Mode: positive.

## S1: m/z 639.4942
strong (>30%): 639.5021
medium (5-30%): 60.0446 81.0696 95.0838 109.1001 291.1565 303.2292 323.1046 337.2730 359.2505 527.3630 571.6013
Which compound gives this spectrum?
By mass alone: 81.0696 C6H9+, 60.0446 C2H6NO+. Elutes at 10.9 min.

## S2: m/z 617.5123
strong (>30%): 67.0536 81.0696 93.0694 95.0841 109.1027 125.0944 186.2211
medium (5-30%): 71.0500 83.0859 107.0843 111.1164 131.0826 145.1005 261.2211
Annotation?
Ion formula probably C39H69O5+. Elutes at 10.9 min.

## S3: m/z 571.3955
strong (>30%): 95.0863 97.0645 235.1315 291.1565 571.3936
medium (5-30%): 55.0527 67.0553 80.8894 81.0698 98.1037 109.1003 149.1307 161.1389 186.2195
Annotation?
Ion formula C33H56NaO6+; adduct and structure open. This scan alone may not settle the call. Elutes at 10.9 min.

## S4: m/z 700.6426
strong (>30%): 60.0436 [C2H6NO+] 88.0747 [C4H10NO+] 264.2697 282.2788 [C18H36NO+]
medium (5-30%): 81.0690 [C6H9+] 83.0484 [C5H7O+] 83.0843 95.0843 252.2658 265.2530 [C18H33O+] 300.2888 [C18H38NO2+] 301.2941 664.6222 [C42H82NO4+ (2 H2O lost)] 682.6331 [C42H84NO5+ (H2O lost)]
Which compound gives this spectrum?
Tentatively the lipid Cer 42:0;O5 (C42H85NO6, [M+H]+). Confidence 0.75. Elutes at 11.0 min.

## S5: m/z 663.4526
strong (>30%): 439.2013 495.2656 [C30H40O4P+]
medium (5-30%): 57.0686 383.1405 [C22H24O4P+] 496.2645 551.3315 663.4545 [precursor]
weak (<5%): 147.1161 552.3313 607.3853 608.3762
Which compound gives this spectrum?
Likely Tris(2,4-di-tert-butylphenyl)phosphate, CC(C)(C)c1ccc(OP(=O)(Oc2ccc(C(C)(C)C)cc2C(C)(C)C)Oc2ccc(C(C)(C)C)cc2C(C)(C)C)c(C(C)(C)C)c1 (C42H63O4P, [M+H]+). Class: Organic phosphoric acids and derivatives. Confidence 0.81. Elutes at 11.0 min.
Candidates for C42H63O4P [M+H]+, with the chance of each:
  Tris(2,4-di-tert-butylphenyl)phosphate, CC(C)(C)c1ccc(OP(=O)(Oc2ccc(C(C)(C)C)cc2C(C)(C)C)Oc2ccc(C(C)(C)C)cc2C(C)(C)C)c(C(C)(C)C)c1, p=81%
  other, p=19%

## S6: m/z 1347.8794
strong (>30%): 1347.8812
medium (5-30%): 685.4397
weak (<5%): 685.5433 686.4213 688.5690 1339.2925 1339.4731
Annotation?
Ion formula C84H126NaO8P2+; adduct and structure open. This ion alone may not settle the call. Elutes at 11.1 min.

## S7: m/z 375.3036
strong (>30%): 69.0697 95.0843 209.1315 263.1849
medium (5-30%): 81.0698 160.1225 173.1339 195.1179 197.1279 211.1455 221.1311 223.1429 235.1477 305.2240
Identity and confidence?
By mass alone: 81.0698 C6H9+, 69.0697 C5H9+. Elutes at 11.1 min.

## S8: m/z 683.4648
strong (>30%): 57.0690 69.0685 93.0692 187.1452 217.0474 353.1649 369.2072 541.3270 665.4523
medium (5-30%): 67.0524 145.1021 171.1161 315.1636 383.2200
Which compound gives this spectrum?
Ion formula probably C38H68O8P+. Elutes at 11.8 min.

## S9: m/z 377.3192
strong (>30%): 57.0688 69.0691 [C5H9+]
medium (5-30%): 71.0850 [C5H11+] 81.0697 [C6H9+] 83.0857 [C6H11+] 125.1327 [C9H17+] 183.1173 [C14H15+] 199.1474 [C15H19+] 211.1437 251.1772 252.1886 253.1943 [C19H25+] 377.3209 [precursor]
weak (<5%): 293.2249
Which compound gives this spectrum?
C28H41+; most likely C28H44O2 as [M+H-2H2O]+. No structure assigned. Class: Steroids and steroid derivatives. Confidence 0.81. Elutes at 12.2 min.
Candidates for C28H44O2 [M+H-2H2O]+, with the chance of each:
  5,6-Epoxyergosterol, CC(C)C(C)C=CC(C)C1CCC2C3=CC4OC45CC(O)CCC5(C)C3CCC21C, p=10%
  CC(C)C(C)C=CC(C)C1CCC2C3=CCC4(O)CC(O)CCC4(C)C3=CCC21C (in silico), p=4%
  CC(C)C(C)C=CC(C)C1CCC2C3=CC(O)C4=CC(O)CCC4(C)C3CCC21C (in silico), p=4%
  other, p=82%

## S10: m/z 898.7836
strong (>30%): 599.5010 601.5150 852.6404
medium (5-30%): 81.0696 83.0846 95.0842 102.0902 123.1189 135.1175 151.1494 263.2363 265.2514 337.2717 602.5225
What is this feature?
Ion formula probably C57H104NO6+. Elutes at 12.4 min.

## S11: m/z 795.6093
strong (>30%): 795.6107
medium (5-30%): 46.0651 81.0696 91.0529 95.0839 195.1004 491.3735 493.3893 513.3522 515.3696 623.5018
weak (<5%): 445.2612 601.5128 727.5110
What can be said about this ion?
By mass alone: 81.0696 C6H9+, 46.0651 C2H8N+. Elutes at 12.6 min.

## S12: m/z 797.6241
strong (>30%): 797.6230 [precursor]
medium (5-30%): 102.0903 195.0990 [C9H16NaO3+] 265.2516 [C18H33O+] 515.3699 [C30H52NaO5+] 625.5099
weak (<5%): 85.1028 109.1001 [C8H13+] 121.0994 155.1073 [C9H15O2+] 493.3845 [C28H54NaO5+] 603.5396 729.5280 795.5162
Identity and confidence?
C48H86NaO7+; most likely C48H86O7 as [M+Na]+. No structure assigned. Class: Glycerolipids. Confidence 0.85. Elutes at 12.9 min.

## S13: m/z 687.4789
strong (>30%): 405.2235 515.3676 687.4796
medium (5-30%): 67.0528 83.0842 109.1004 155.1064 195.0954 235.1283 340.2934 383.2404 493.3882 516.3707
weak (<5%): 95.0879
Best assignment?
Ion formula probably C39H68NaO8+. This scan alone may not settle the call. Elutes at 12.9 min.

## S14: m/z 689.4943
strong (>30%): 405.2249 [C21H34NaO6+] 517.3858 [C30H54NaO5+] 689.4949 [precursor]
medium (5-30%): 67.0537 [C5H7+] 81.0695 [C6H9+] 95.0838 109.1002 [C8H13+] 155.1061 [C9H15O2+] 195.0995 [C9H16NaO3+] 433.2516
weak (<5%): 123.1149 267.2712 406.2202 495.4032
Best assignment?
Ion formula probably C39H70NaO8+. Elutes at 13.1 min.

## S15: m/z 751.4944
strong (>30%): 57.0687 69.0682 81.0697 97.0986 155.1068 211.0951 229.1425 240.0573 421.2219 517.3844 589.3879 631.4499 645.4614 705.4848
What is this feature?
By mass alone: 155.1068 C9H15O2+, 81.0697 C6H9+. Elutes at 13.2 min.

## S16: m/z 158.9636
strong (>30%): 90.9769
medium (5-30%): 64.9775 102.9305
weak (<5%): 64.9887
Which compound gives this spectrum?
Likely inorganic or metal-containing ion. Confidence 0.65. Elutes at 13.4 min.

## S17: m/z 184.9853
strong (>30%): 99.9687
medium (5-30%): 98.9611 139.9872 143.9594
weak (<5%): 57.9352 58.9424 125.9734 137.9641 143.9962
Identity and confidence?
Likely inorganic or metal-containing ion. Confidence 0.80. Elutes at 13.4 min.

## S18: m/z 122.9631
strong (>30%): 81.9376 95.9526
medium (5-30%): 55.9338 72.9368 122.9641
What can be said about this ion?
Likely inorganic or metal-containing ion. Confidence 0.80. Elutes at 13.6 min.

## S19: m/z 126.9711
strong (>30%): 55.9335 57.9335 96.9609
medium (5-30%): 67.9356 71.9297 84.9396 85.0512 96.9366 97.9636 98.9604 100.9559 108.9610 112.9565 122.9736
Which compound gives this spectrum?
Likely inorganic or metal-containing ion. Confidence 0.80. Elutes at 13.6 min.

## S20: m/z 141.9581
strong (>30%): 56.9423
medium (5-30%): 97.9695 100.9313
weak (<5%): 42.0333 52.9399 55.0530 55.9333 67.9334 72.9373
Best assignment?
Likely inorganic or metal-containing ion. Confidence 0.80. Elutes at 13.7 min.

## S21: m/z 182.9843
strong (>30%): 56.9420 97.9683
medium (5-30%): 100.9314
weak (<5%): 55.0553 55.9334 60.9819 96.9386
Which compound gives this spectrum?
Reads as iron adduct ion (FeC5H7N2O2+). Confidence 0.81. Elutes at 13.7 min.

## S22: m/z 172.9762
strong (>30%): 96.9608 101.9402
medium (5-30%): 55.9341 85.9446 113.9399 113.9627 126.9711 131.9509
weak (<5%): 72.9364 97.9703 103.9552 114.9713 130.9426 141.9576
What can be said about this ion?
Likely inorganic or metal-containing ion. Confidence 0.80. Elutes at 13.7 min.

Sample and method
Organism or sample type: Penicillium atrosanguineum
Acquired on: 6545 Q-TOF LC/MS
Preparation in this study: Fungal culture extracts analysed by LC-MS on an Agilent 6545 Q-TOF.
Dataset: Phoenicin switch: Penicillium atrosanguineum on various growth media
